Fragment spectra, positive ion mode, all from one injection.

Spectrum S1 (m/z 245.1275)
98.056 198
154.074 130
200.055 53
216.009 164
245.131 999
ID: Tentative composition C14H17N2O2+. Elutes at 1.5 min.

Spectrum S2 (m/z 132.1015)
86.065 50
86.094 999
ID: Composition C6H14NO2+; not identified further. A better scan would help confirm this. Elutes at 2.0 min.

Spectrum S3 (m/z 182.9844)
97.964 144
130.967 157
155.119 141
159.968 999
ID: Likely inorganic or metal-containing ion. A better scan would help confirm this. (p = 0.78). Elutes at 2.1 min.

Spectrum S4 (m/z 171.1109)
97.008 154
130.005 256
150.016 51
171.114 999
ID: Tentative composition C8H15N2O2+. Another ion of the same compound would help confirm this. Elutes at 2.6 min.

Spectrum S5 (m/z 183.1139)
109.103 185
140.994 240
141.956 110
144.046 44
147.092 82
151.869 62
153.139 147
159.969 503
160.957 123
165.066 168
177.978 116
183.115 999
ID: Precursor loses 2 H2O to 147.092. Small ions: 109.103 C8H13+. Elutes at 3.2 min.

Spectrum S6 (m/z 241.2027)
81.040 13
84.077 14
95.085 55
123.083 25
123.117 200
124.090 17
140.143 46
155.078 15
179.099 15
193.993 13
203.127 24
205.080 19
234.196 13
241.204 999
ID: Small ions: 140.143 C9H18N+. Elutes at 3.6 min.

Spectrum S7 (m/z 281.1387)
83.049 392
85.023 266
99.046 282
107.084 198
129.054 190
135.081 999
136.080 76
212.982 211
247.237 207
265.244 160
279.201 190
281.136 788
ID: Composition C15H21O5+; not identified further. A better scan would help confirm this. (p = 0.97). Elutes at 5.2 min.
Peak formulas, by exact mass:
  281.136 C15H21O5+ (precursor)
  135.081 C9H11O+
  129.054 C6H9O3+
  107.084 C8H11+
  83.049 C5H7O+
Chance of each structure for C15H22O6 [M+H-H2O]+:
  Cc1ccc(C2OC(CO)C(O)C(C(O)CO)O2)cc1C 0.09
  Cc1ccc(C2OCC(O)C(C(O)C(O)CO)O2)cc1C 0.05
  other 0.86

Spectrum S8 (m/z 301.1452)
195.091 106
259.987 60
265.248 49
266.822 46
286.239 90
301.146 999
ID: [M+H]+ of C19H16N4; best candidate, uncertain: N'-anilino-N-phenyliminobenzenecarboximidamide, c1ccc(N=NC(=NNc2ccccc2)c2ccccc2)cc1. Elutes at 6.3 min.

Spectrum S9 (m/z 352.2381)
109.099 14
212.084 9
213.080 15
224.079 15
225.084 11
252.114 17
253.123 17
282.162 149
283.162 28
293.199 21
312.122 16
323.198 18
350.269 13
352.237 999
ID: Tentatively CCC(C)(C)c1cc(-n2nc3ccccc3n2)c(O)c(C(C)(C)CC)c1 or a related isomer (C22H29N3O, [M+H]+). Class: Azoles. (p = 0.65). Elutes at 8.8 min.
Peak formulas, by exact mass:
  352.237 C22H30N3O+ (precursor)
  293.199 C20H25N2+
  282.162 C17H20N3O+
  252.114 C15H14N3O+
  224.079 C13H10N3O+
  212.084 C12H10N3O+
  109.099 C8H13+
Chance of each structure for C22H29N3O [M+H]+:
  CCC(C)(C)c1cc(-n2nc3ccccc3n2)c(O)c(C(C)(C)CC)c1 0.31
  other 0.69

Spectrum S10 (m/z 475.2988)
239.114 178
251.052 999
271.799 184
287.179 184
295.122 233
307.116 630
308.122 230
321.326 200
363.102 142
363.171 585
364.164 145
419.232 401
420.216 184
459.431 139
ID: Tentative composition C28H44O4P+. A better scan would help confirm this. Some main peaks are unassigned, so the spectrum may be mixed. Elutes at 9.1 min.

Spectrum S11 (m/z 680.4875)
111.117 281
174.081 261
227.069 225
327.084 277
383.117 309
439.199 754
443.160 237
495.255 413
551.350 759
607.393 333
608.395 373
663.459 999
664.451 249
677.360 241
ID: Precursor loses NH3 to 663.459. Small ions: 111.117 C8H15+. Elutes at 9.7 min.

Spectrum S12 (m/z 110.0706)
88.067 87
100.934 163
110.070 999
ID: Composition C5H8N3+; not identified further. A better scan would help confirm this. Elutes at 9.9 min.

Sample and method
Acquired on: maXis
Sample metadata: run type: blank
Study: Staphylococcus healthy skin isolates
Accession: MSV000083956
